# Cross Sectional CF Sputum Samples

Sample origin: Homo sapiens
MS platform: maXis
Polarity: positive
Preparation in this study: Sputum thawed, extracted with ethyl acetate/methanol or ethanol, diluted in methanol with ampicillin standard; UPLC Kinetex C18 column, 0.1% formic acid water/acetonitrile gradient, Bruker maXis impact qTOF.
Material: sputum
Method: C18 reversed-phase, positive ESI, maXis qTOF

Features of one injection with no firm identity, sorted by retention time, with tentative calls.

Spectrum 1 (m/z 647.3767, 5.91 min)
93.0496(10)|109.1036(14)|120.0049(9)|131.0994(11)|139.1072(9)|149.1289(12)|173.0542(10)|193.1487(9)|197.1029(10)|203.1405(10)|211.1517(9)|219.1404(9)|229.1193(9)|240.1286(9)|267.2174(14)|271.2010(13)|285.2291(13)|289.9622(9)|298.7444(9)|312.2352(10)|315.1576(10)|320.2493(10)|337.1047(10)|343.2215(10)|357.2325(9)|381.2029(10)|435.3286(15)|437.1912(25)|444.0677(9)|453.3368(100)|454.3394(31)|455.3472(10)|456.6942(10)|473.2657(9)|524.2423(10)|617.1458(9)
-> Ion formula probably C36H55O10+. Much of the strong signal is not assigned to this ion.

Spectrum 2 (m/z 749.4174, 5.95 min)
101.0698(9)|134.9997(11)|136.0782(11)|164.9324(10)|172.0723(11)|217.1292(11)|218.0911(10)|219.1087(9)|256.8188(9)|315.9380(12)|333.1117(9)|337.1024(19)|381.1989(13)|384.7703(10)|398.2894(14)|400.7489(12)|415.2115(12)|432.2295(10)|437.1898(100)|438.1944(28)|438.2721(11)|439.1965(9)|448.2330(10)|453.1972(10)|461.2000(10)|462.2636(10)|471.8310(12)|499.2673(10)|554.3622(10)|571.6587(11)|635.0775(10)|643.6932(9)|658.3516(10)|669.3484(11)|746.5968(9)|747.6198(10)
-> Neutral losses: C3H9NO2 to 658.3516. By mass alone: 101.0698 C4H9N2O+.

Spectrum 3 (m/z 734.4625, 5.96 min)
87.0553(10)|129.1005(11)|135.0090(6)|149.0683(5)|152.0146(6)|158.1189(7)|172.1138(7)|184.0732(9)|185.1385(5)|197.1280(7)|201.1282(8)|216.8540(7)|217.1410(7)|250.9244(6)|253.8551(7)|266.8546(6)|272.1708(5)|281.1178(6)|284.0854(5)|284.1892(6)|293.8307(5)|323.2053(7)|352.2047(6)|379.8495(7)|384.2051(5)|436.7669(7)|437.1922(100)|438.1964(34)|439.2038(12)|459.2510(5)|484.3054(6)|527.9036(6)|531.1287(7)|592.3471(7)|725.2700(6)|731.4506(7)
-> By mass alone: 87.0553 C3H7N2O+.

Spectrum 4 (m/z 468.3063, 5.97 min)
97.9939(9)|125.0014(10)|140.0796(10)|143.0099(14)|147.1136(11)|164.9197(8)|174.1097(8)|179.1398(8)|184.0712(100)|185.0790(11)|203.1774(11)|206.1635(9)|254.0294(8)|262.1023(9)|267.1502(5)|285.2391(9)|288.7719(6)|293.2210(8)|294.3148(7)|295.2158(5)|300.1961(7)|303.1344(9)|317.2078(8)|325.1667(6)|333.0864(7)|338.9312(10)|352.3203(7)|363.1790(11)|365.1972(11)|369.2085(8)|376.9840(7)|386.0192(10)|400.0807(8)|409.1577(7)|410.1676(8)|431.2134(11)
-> The ion is C22H47NO7P+. This scan alone may not settle the call.

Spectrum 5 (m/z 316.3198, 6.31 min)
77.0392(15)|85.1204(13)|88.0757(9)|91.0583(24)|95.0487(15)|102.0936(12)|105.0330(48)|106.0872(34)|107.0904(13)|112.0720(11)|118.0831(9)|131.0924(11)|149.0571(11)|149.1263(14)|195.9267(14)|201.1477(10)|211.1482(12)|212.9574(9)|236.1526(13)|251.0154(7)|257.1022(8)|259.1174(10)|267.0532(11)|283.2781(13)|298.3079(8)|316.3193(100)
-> Ion formula probably C19H42NO2+.

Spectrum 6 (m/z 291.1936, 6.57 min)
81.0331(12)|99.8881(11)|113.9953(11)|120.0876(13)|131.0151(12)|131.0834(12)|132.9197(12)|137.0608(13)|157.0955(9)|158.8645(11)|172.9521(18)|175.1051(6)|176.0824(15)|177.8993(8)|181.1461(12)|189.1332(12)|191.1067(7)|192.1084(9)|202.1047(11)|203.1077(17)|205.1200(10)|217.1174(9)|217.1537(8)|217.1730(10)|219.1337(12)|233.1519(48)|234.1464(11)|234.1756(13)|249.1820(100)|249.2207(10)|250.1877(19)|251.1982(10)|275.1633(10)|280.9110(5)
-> The ion is C18H27O3+. This scan alone may not settle the call. Much of the strong signal is not assigned to this ion.

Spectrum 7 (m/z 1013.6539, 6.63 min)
104.1040(21)|135.8602(14)|174.0256(10) C2H8NO8+|185.0735(15)|201.1957(13) C11H25N2O+|212.1460(10)|291.1955(9)|297.0697(9)|357.1725(10)|358.0484(14)|439.2211(9)|455.1488(11)|459.2455(18)|460.2409(22)|461.2422(11)|496.3370(14)|504.3345(10)|506.2874(10)|518.3177(100)|518.4111(22)|519.3229(43)|520.3405(12)|521.3056(13)|556.9672(11)|566.8204(15)|576.2780(17)|578.2690(10)|603.2680(13)|615.3145(10)|638.3324(12)|711.7720(12)|768.2294(11)|790.5557(11)|954.8973(14)|1011.8378(10)|1013.6431(21) C48H100N2NaO14P2+ precursor
-> The ion is C48H100N2NaO14P2+. This scan alone may not settle the call.

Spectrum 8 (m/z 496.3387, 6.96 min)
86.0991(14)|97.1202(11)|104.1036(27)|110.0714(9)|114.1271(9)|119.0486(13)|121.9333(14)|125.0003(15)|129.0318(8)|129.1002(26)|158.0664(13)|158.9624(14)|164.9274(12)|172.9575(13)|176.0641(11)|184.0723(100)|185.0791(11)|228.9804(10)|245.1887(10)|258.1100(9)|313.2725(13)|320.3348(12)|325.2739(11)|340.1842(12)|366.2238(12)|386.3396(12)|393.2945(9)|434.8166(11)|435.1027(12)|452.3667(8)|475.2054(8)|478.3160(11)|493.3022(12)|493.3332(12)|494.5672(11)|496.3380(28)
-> The ion is C24H51NO7P+.

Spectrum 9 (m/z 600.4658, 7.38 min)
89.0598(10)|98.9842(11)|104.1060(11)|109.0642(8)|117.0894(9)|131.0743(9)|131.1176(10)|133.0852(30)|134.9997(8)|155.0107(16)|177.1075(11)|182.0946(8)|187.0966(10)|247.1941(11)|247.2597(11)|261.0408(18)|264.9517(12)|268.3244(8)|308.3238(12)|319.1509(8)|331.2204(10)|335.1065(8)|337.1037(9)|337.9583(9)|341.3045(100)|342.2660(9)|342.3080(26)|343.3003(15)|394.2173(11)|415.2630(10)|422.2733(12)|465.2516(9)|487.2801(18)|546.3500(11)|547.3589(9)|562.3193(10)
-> Ion formula probably C30H66NO10+. The call may need more than this one scan. Much of the strong signal is not assigned to this ion.

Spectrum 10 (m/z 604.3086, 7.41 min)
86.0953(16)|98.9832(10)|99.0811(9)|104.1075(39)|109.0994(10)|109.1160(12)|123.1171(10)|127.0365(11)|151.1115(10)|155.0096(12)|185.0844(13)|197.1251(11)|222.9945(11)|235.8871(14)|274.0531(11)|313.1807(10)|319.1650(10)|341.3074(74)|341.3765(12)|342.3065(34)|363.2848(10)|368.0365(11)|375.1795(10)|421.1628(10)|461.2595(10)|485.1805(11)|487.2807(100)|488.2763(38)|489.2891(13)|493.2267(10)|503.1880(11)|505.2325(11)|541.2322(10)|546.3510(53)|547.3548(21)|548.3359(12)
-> By mass alone: 123.1171 C9H15+, 104.1075 C5H14NO+, 99.0811 C6H11O+, 86.0953 C5H12N+. Often a marker: 104.1075 (choline), 86.0953 (leucine or isoleucine immonium); isomers are possible.

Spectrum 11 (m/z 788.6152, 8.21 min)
84.9976(11)|92.0208(12)|97.1044(12)|120.0811(11) C8H10N+|133.0848(10)|146.9834(8) C4H4O4P+|176.0640(8)|180.1576(11)|184.0731(100) C5H15NO4P+|184.1066(10)|184.1714(8)|191.0491(9)|195.1235(9) C8H19O5+|196.8601(10)|260.0689(8)|265.2477(10)|276.7948(8)|303.2000(8)|313.1737(10)|315.1574(10)|327.9326(10)|339.3008(9)|353.2761(10)|445.3461(9) C25H50O4P+|463.2185(9)|464.0646(7)|476.8358(8)|484.2790(10)|503.2849(10)|505.2323(10)|551.3239(9)|605.5450(50)|606.5432(15) C38H72NO4+ (C6H15O4P lost)|751.1731(8)|769.4755(9)|788.6144(18) C44H87NO8P+ precursor
-> Probably PC 36:1, C44H86NO8P, as [M+H]+.

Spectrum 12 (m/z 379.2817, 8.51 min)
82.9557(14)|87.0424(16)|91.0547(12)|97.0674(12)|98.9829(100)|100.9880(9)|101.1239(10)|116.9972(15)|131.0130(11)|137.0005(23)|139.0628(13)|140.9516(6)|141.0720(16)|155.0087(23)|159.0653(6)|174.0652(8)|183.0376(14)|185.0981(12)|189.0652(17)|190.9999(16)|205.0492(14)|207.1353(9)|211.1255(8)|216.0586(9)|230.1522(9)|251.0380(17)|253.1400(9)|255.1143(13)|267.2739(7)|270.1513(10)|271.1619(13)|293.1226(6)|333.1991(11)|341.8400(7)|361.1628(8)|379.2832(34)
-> Ion formula probably C21H40NaO4+. This scan alone may not settle the call. Much of the strong signal is not assigned to this ion.

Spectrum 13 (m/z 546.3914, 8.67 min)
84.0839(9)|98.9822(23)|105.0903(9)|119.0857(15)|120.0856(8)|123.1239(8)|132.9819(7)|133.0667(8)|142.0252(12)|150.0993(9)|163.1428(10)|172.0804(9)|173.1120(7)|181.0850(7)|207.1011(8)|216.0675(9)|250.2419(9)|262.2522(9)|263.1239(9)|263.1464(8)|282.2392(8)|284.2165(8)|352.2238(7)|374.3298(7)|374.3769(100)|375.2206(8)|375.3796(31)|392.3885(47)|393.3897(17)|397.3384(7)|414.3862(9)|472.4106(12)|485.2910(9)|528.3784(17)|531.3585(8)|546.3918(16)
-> By mass alone: 119.0857 C9H11+, 105.0903 C5H13O2+.

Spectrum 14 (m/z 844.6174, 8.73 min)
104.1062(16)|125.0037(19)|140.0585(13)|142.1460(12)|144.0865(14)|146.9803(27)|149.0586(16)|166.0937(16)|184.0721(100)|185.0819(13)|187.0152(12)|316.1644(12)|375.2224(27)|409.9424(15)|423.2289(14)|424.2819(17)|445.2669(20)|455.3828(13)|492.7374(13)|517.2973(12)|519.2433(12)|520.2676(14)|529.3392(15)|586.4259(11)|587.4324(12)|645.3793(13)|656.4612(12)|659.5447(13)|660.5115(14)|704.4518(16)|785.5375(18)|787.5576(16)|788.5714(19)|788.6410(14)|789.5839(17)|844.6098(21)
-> The ion is C48H88NNaO7P+. Another ion of the same compound would help confirm this.

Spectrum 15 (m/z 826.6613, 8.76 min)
86.0979(5)|109.1161(4)|125.0011(5)|146.9786(5)|164.9274(4)|171.1374(4)|184.0393(5) C11H6NO2+|184.0735(100) C5H15NO4P+|184.1113(7) C13H14N+|185.0720(4)|198.8623(10)|339.2973(4)|372.9613(4)|383.1382(4)|434.9781(5)|447.2202(4)|472.2889(4)|493.2049(4)|508.2041(4)|513.3752(4)|514.3532(4)|517.1387(4)|529.2930(4)|538.2766(4)|562.4138(4)|583.0941(4)|592.5116(5)|682.3199(4)|710.5186(5)|730.2231(4)|731.5527(4)|770.5791(4)|822.6221(5)|823.6354(8)|823.7581(5)|824.6533(13)
-> Ion formula probably C48H93NO7P+. This scan alone may not settle the call.
